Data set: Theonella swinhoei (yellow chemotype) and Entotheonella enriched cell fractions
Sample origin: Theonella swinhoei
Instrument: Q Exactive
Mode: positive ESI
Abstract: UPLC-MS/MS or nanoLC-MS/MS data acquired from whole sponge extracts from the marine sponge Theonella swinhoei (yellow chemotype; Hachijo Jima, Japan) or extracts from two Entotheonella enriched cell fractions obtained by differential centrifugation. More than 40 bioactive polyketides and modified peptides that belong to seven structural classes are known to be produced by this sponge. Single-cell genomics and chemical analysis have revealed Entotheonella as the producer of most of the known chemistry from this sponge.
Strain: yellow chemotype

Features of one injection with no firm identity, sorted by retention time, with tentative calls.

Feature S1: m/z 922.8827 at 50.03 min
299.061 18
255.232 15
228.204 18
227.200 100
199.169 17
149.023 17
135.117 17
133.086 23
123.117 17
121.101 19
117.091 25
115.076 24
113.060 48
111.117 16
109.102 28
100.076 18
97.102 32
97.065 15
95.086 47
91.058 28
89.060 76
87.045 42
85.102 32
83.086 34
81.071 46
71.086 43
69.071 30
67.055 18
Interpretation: Fragments with one fitting formula: 89.060 C4H9O2+, 87.045 C4H7O2+, 83.086 C6H11+, 81.071 C6H9+, 71.086 C5H11+. Commonly read as 89.060 (polyethylene glycol unit), though other structures fit.

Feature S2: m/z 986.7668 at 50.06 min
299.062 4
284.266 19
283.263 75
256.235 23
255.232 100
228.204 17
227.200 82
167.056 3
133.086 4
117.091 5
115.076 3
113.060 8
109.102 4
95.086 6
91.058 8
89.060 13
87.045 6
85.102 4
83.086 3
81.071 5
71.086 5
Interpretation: Best ion formula, uncertain: C52H106NO15+. The selected precursor is its M+2 isotope peak.

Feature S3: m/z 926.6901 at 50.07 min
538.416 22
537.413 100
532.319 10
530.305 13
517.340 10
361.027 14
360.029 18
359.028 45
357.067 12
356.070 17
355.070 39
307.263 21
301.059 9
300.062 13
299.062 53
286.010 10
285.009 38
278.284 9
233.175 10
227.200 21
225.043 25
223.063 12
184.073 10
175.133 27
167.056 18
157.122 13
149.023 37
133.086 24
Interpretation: Likely siloxane background ion.
